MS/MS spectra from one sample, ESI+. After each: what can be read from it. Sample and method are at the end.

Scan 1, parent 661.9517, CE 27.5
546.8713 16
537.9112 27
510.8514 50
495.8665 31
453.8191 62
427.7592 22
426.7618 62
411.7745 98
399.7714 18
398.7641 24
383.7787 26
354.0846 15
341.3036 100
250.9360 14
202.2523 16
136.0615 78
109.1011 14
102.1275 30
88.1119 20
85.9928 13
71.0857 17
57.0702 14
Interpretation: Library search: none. Formula: undetermined. Fragments with one fitting formula: 136.0615 C5H6N5+, 109.1011 C8H13+, 102.1275 C6H16N+, 88.1119 C5H14N+, 71.0857 C5H11+, 57.0702 C4H9+. Retention time: 1629 s.

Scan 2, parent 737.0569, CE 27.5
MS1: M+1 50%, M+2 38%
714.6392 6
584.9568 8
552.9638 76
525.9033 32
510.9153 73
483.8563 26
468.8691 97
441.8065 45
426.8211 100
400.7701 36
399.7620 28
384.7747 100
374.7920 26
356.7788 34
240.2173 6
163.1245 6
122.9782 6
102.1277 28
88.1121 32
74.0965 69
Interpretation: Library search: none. Formula: undetermined. Fragments with one fitting formula: 102.1277 C6H16N+, 88.1121 C5H14N+, 74.0965 C4H12N+. Retention time: 1630 s.

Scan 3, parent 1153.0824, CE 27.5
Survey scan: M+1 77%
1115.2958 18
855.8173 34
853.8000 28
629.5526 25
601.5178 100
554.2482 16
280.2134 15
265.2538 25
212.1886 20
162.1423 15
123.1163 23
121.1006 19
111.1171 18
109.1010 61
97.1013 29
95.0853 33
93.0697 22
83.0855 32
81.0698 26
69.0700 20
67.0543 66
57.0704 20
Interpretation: Ion formula probably C75H142NO6+. This scan alone may not settle the call. (p = 0.75). Retention time: 1630 s.
Annotated peaks: 855.8173 C57H107O4+; 853.8000 C57H105O4+; 123.1163 C9H15+; 121.1006 C9H13+; 111.1171 C8H15+; 109.1010 C8H13+; 97.1013 C7H13+; 95.0853 C7H11+; 93.0697 C7H9+; 83.0855 C6H11+; 81.0698 C6H9+; 69.0700 C5H9+; 67.0543 C5H7+; 57.0704 C4H9+

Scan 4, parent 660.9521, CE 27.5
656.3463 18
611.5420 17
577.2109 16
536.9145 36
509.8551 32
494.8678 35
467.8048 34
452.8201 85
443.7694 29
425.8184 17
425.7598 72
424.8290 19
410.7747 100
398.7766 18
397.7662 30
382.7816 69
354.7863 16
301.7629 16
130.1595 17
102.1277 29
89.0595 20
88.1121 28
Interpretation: Reads as inorganic or metal-containing ion. (p = 0.80). Retention time: 1631 s.

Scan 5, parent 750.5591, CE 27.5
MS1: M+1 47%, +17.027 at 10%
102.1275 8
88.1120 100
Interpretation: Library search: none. Formula: undetermined. Fragments with one fitting formula: 102.1275 C6H16N+, 88.1120 C5H14N+. Retention time: 1635 s.

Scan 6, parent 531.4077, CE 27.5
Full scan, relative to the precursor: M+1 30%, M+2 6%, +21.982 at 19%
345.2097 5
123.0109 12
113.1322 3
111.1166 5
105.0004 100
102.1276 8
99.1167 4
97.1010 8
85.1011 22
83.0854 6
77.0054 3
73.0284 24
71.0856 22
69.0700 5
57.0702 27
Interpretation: Likely CCCCCCCCCCCCOC(=O)CCSCCC(=O)OCCCCCCC(O)CCCCC or a close isomer (C30H58O5S, [M+H]+). (p = 0.86). Retention time: 1639 s.
Possible structures for C30H58O5S [M+H]+ (probability): 30% Didodecyl 3,3'-sulphinylbispropionate, CCCCCCCCCCCCOC(=O)CC[S+]([O-])CCC(=O)OCCCCCCCCCCCC; 5% CCCCCCCCCCCCOC(=O)CCSCCC(=O)OCCCCCCC(O)CCCCC; 4% CCCCCCCCCCCCOC(=O)CCSCC(O)C(=O)OCCCCCCCCCCCC; 3% CC(C)CCCCCCCCCOC(=O)CC[S+]([O-])CCC(=O)OCCCCCCCCCC(C)C (in silico); 3% CCCCCCCCCCCCOC(=O)CCSCCC(=O)OCCCCCCCCCCCCO (in silico); 55% other
Annotated peaks: 345.2097 C18H33O4S+ (C12H26O lost); 123.0109 C3H7O3S+; 111.1166 C8H15+; 105.0004 C3H5O2S+; 97.1010 C7H13+; 85.1011 C6H13+; 83.0854 C6H11+; 73.0284 C3H5O2+; 71.0856 C5H11+; 69.0700 C5H9+; 57.0702 C4H9+

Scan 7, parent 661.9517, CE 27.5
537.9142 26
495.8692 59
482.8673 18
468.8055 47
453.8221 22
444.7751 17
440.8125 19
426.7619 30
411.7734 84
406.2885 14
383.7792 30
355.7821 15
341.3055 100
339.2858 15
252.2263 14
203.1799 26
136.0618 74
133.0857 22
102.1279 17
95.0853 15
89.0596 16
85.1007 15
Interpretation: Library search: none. Formula: undetermined. Fragments with one fitting formula: 136.0618 C5H6N5+, 133.0857 C6H13O3+, 102.1279 C6H16N+, 95.0853 C7H11+, 89.0596 C4H9O2+, 85.1007 C6H13+. Retention time: 1639 s.

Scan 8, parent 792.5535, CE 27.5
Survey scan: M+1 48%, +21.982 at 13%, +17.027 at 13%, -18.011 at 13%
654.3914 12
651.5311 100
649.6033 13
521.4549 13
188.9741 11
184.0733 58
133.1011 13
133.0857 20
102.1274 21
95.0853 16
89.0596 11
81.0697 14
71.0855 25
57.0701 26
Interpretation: Ion formula probably C45H79NO8P+. Likely class: Glycerophospholipids. (p = 0.82). Retention time: 1640 s.
Annotated peaks: 521.4549 C33H61O4+; 133.1011 C10H13+; 102.1274 C6H16N+; 95.0853 C7H11+; 81.0697 C6H9+; 71.0855 C5H11+; 57.0701 C4H9+

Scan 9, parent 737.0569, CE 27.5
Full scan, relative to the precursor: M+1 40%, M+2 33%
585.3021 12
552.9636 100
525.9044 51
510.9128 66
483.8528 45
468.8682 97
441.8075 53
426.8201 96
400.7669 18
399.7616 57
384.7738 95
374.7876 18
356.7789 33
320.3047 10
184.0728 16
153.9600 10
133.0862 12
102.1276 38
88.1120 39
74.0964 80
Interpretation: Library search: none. Formula: undetermined. Fragments with one fitting formula: 133.0862 C6H13O3+, 102.1276 C6H16N+, 88.1120 C5H14N+, 74.0964 C4H12N+. Retention time: 1641 s.

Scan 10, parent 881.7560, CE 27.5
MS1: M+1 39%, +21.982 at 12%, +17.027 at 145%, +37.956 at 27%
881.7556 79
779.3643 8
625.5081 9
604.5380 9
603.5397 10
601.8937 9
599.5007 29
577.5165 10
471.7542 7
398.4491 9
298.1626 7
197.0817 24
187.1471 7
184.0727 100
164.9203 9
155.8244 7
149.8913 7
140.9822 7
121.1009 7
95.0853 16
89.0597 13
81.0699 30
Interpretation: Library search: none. Formula: undetermined. Fragments with one fitting formula: 121.1009 C9H13+, 95.0853 C7H11+, 89.0597 C4H9O2+, 81.0699 C6H9+. Retention time: 1655 s.

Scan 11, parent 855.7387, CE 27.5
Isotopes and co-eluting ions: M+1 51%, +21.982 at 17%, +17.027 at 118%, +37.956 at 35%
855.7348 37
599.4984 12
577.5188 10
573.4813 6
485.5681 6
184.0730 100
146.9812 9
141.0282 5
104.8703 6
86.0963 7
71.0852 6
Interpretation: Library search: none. Formula: undetermined. Fragments with one fitting formula: 86.0963 C5H12N+, 71.0852 C5H11+. Retention time: 1656 s.

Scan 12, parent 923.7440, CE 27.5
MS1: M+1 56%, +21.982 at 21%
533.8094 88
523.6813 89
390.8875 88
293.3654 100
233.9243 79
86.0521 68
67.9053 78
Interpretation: The ion is C57H104KO6+. This ion alone may not settle the call. Much of the strong signal is not assigned to this ion. Retention time: 1658 s.

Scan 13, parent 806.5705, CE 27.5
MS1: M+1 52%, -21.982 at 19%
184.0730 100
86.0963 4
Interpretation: Ion C46H81NO8P+, likely [M+H]+ of C46H80NO8P; structure open. Likely class: Glycerophospholipids. (p = 0.88). Retention time: 1669 s.

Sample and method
MS platform: Thermo Q Exactive Orbitrap
Method: positive mode
Run type: pooled QC
This injection: sample source: Heart; genotype: WT; material: Heart; treatment: Control Diet
Data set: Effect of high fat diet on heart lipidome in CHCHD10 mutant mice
